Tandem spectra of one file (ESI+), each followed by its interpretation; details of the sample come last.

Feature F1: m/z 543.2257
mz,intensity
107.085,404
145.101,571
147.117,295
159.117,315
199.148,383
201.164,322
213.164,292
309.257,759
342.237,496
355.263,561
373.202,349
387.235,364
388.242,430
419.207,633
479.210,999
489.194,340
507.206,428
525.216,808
Mass differences fit H2O to 525.216, 2 H2O to 507.206, 3 H2O to 489.194, CH2O2 + H2O to 479.210. Low-mass fragments fit 159.117 C12H15+, 147.117 C11H15+, 145.101 C11H13+, 107.085 C8H11+. Tentative formulas, best first: C27H35N4O6S+ (score 0.15, explains 100%). Retention 283 s.

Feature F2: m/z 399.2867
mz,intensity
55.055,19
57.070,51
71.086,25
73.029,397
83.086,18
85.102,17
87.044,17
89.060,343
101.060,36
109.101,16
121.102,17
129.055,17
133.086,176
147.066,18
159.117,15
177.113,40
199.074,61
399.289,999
Tentative composition C24H40NaO3+. This ion alone may not settle the call. Retention 284 s.
Peak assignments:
- 399.289: C24H40NaO3+ precursor
- 199.074: C11H12NaO2+
- 129.055: C6H9O3+
- 121.102: C9H13+
- 109.101: C8H13+
- 101.060: C5H9O2+
- 87.044: C4H7O2+
- 85.102: C6H13+
- 83.086: C6H11+
- 73.029: C3H5O2+
- 71.086: C5H11+
- 57.070: C4H9+
- 55.055: C4H7+

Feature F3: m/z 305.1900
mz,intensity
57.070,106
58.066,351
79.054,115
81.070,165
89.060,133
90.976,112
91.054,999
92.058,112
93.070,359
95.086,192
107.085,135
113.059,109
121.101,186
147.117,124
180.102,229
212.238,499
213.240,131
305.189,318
Low-mass fragments fit 147.117 C11H15+, 121.101 C9H13+, 107.085 C8H11+, 95.086 C7H11+, 93.070 C7H9+, 91.054 C7H7+, 89.060 C4H9O2+, 81.070 C6H9+, 79.054 C6H7+, 58.066 C3H8N+, 57.070 C4H9+. Commonly read as 91.054 (benzyl or tropylium), though other structures fit. Retention 284 s.

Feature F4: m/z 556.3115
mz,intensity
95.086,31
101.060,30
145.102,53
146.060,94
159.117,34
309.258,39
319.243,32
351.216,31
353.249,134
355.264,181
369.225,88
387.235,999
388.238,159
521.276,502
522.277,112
Mass differences fit H2O + NH3 to 521.276. Low-mass fragments fit 145.102 C11H13+. Retention 285 s.

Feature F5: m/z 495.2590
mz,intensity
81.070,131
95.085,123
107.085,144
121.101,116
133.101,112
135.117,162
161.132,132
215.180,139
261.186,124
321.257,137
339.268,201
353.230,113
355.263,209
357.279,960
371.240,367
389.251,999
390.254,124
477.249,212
Tentative composition C26H39O9+. This ion alone may not settle the call. Retention 287 s.
Peak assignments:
- 477.249: C26H37O8+ (H2O lost)
- 355.263: C24H35O2+
- 353.230: C20H33O5+
- 339.268: C24H35O+
- 321.257: C24H33+
- 261.186: C17H25O2+
- 215.180: C16H23+
- 161.132: C12H17+
- 135.117: C10H15+
- 133.101: C10H13+
- 121.101: C9H13+
- 107.085: C8H11+
- 95.085: C7H11+
- 81.070: C6H9+

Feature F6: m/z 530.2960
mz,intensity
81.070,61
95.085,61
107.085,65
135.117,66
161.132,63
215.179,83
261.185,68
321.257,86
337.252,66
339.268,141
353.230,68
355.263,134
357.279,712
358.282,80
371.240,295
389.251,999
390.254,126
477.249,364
Low-mass fragments fit 161.132 C12H17+, 135.117 C10H15+, 107.085 C8H11+, 95.085 C7H11+, 81.070 C6H9+. Retention 288 s.

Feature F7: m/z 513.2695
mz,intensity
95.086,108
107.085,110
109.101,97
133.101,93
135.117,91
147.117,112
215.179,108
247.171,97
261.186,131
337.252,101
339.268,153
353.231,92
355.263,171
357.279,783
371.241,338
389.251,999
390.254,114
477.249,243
Mass differences fit 2 H2O to 477.249. Tentative formulas, best first: C26H41O10+ (score 0.52, explains 96%). Under C26H41O10+: fragments: 477.249 C26H37O8+, 389.251 C20H37O7+, 371.241 C20H35O6+, 357.279 C24H37O2+, 355.263 C24H35O2+, 353.231 C20H33O5+, 339.268 C24H35O+, 337.252 C24H33O+, 261.186 C17H25O2+, 247.171 C16H23O2+, 215.179 C16H23+, 147.117 C11H15+, 135.117 C10H15+, 133.101 C10H13+, 109.101 C8H13+, 107.085 C8H11+, 95.086 C7H11+. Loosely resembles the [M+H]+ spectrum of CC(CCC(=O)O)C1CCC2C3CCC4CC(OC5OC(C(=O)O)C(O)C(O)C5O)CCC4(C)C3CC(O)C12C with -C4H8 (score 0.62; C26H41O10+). Retention 288 s.

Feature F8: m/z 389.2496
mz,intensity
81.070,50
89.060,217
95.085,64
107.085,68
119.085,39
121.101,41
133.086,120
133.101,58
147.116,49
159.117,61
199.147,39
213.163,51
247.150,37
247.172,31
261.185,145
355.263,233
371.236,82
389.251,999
Mass differences fit H2S to 355.263. Low-mass fragments fit 159.117 C12H15+, 147.116 C11H15+, 133.101 C10H13+, 121.101 C9H13+, 119.085 C9H11+, 107.085 C8H11+, 95.085 C7H11+, 89.060 C4H9O2+, 81.070 C6H9+. Commonly read as 89.060 (polyethylene glycol unit), though other structures fit. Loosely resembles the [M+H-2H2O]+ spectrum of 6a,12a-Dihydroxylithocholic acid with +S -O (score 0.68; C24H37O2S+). Retention 288 s.

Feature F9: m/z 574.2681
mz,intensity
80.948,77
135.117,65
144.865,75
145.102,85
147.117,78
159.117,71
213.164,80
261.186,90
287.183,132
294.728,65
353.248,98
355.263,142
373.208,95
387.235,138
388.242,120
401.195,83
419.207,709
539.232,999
Mass differences fit H2O + NH3 to 539.232. Low-mass fragments fit 159.117 C12H15+, 147.117 C11H15+, 145.102 C11H13+, 135.117 C10H15+. Retention 290 s.

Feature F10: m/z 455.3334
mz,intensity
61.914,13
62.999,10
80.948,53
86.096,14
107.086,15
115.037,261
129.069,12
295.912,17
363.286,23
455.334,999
Tentative composition C24H48NaO6+. Retention 291 s.
Peak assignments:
- 455.334: C24H48NaO6+ precursor
- 363.286: C21H40NaO3+ (C3H8O3 lost)
- 129.069: C10H9+
- 115.037: C3H8NaO3+
- 107.086: C8H11+

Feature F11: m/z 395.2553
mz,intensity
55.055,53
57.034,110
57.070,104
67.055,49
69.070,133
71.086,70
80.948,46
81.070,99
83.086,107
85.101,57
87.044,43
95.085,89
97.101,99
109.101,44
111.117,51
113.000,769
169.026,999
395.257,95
Low-mass fragments fit 111.117 C8H15+, 97.101 C7H13+, 95.085 C7H11+, 85.101 C6H13+, 83.086 C6H11+, 81.070 C6H9+, 71.086 C5H11+, 69.070 C5H9+, 57.070 C4H9+, 57.034 C3H5O+, 55.055 C4H7+. Tentative formulas, best first: C19H40O6P+ (score 0.48, explains 97%). Retention 292 s.

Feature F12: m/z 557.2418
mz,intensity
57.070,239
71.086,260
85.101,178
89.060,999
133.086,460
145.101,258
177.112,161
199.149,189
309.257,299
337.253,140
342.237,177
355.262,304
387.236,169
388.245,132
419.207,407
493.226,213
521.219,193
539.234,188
Mass differences fit H2O to 539.234, 2 H2O to 521.219, CH2O2 + H2O to 493.226. Low-mass fragments fit 145.101 C11H13+, 89.060 C4H9O2+, 85.101 C6H13+, 71.086 C5H11+, 57.070 C4H9+. Commonly read as 89.060 (polyethylene glycol unit), though other structures fit. Tentative formulas, best first: C27H41O10S+ (score 0.40, explains 100%). Retention 293 s.

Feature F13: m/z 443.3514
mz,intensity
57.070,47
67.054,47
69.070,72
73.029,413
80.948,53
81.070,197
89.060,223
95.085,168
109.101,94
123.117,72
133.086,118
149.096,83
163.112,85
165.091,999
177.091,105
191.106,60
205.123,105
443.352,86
C29H47O3+; most likely C29H46O3 as [M+H]+. No structure assigned. Likely class: Prenol lipids. Retention 294 s.
Peak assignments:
- 443.352: C29H47O3+ precursor
- 205.123: C13H17O2+
- 191.106: C12H15O2+
- 177.091: C11H13O2+
- 165.091: C10H13O2+
- 163.112: C11H15O+
- 149.096: C10H13O+
- 123.117: C9H15+
- 109.101: C8H13+
- 95.085: C7H11+
- 81.070: C6H9+
- 73.029: C3H5O2+
- 69.070: C5H9+
- 67.054: C5H7+
- 57.070: C4H9+
Structure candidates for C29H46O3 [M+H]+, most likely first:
- CC(C)=CCCC(C)=CCCC(C)=CCCC(C)(O)CCc1c(C)c(O)c(C)c(C)c1O, p=0.10
- CCC(C)=CCCC(C)=CCCC(C)=CCC(C)(O)CCc1c(C)c(O)c(C)c(C)c1O, p=0.03
- not listed, p=0.87

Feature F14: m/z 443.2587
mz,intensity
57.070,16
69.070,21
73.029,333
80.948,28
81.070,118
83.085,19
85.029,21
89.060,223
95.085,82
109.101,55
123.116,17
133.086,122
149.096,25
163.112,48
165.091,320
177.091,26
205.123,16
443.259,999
Low-mass fragments fit 133.086 C6H13O3+, 109.101 C8H13+, 95.085 C7H11+, 89.060 C4H9O2+, 85.029 C4H5O2+, 83.085 C6H11+, 81.070 C6H9+, 73.029 C3H5O2+, 69.070 C5H9+. Commonly read as 133.086 (polyethylene glycol unit), 89.060 (polyethylene glycol unit), though other structures fit. Retention 294 s.

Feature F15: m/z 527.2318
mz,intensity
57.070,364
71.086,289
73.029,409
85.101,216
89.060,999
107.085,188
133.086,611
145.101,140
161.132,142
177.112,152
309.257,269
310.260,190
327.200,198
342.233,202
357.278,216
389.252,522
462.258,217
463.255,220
Low-mass fragments fit 161.132 C12H17+, 145.101 C11H13+, 107.085 C8H11+, 89.060 C4H9O2+, 85.101 C6H13+, 73.029 C3H5O2+, 71.086 C5H11+, 57.070 C4H9+. Commonly read as 89.060 (polyethylene glycol unit), though other structures fit. Retention 300 s.

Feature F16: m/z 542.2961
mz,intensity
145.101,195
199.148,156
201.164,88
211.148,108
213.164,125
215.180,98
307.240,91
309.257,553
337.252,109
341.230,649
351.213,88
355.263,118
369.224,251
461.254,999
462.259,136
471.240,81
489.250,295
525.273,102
Low-mass fragments fit 145.101 C11H13+. Retention 301 s.

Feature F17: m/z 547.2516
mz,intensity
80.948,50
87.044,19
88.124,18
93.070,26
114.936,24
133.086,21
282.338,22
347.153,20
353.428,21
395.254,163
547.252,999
Low-mass fragments fit 93.070 C7H9+, 87.044 C4H7O2+. Retention 301 s.

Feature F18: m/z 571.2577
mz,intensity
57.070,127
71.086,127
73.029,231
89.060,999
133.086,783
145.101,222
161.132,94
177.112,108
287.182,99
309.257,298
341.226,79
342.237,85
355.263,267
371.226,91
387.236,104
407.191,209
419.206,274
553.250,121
Low-mass fragments fit 161.132 C12H17+, 145.101 C11H13+, 89.060 C4H9O2+, 73.029 C3H5O2+, 71.086 C5H11+, 57.070 C4H9+. Commonly read as 89.060 (polyethylene glycol unit), though other structures fit. Tentative formulas, best first: C29H39N4O6S+ (score 0.12, explains 97%). Retention 302 s.

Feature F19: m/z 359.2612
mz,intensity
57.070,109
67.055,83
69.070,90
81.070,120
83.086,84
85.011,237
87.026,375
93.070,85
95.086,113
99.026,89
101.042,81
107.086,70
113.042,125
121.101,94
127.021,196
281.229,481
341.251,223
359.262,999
Mass differences fit H2O to 341.251. Tentative formulas, best first: C20H39O3S+ (score 0.70, explains 100%). Under C20H39O3S+: assigned ions: 341.251 C20H37O2S+, 281.229 C18H33S+, 127.021 C6H7OS+, 121.101 C9H13+, 113.042 C6H9S+, 107.086 C8H11+, 101.042 C5H9S+, 99.026 C5H7S+, 95.086 C7H11+, 93.070 C7H9+, 87.026 C4H7S+, 85.011 C4H5S+, 83.086 C6H11+, 81.070 C6H9+, 69.070 C5H9+, 67.055 C5H7+, 57.070 C4H9+. Retention 303 s.

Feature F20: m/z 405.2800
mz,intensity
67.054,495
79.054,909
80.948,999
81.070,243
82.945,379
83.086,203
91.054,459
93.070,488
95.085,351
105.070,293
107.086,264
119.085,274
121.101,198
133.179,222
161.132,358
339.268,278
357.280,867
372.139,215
Tentative composition C28H37O2+. A better scan would help confirm this. Retention 308 s.
Peak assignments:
- 339.268: C24H35O+ (C4H2O lost)
- 161.132: C12H17+
- 121.101: C9H13+
- 119.085: C9H11+
- 107.086: C8H11+
- 105.070: C8H9+
- 95.085: C7H11+
- 93.070: C7H9+
- 91.054: C7H7+
- 83.086: C6H11+
- 81.070: C6H9+
- 79.054: C6H7+
- 67.054: C5H7+

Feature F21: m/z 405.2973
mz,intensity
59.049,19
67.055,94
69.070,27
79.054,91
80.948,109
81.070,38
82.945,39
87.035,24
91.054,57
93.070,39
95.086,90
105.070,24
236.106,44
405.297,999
Low-mass fragments fit 105.070 C8H9+, 95.086 C7H11+, 93.070 C7H9+, 91.054 C7H7+, 81.070 C6H9+, 79.054 C6H7+, 69.070 C5H9+, 67.055 C5H7+, 59.049 C3H7O+. Commonly read as 91.054 (benzyl or tropylium), though other structures fit. Retention 311 s.

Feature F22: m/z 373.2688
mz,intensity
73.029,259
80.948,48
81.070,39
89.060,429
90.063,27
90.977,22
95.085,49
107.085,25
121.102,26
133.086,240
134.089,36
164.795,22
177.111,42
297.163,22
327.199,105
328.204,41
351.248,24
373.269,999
Low-mass fragments fit 121.102 C9H13+, 107.085 C8H11+, 95.085 C7H11+, 89.060 C4H9O2+, 81.070 C6H9+, 73.029 C3H5O2+. Commonly read as 89.060 (polyethylene glycol unit), though other structures fit. Retention 312 s.

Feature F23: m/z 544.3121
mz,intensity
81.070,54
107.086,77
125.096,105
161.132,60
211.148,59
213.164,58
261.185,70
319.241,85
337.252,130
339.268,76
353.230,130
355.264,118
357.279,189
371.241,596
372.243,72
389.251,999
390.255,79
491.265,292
Low-mass fragments fit 161.132 C12H17+, 107.086 C8H11+, 81.070 C6H9+. Retention 315 s.

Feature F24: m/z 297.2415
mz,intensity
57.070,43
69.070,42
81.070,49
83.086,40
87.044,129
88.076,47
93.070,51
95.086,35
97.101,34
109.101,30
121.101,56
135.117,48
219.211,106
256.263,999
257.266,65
Composition C18H33O3+; not identified further. Much of the strong signal is not assigned to this ion. Retention 316 s.

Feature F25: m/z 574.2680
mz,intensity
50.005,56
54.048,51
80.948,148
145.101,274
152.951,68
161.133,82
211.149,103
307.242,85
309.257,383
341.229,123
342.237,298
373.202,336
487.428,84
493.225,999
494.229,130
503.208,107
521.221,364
Low-mass fragments fit 161.133 C12H17+, 145.101 C11H13+. Tentative formulas, best first: C27H44NO10S+ (score 0.08, explains 79%). Retention 316 s.

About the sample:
Source given for the study: environmental samples
MS platform: Q Exactive
Preparation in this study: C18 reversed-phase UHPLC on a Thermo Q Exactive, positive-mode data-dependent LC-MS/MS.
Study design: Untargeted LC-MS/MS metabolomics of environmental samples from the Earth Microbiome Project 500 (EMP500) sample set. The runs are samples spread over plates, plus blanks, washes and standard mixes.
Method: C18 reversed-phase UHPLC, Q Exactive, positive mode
Title: EMP 500 Metabolomics
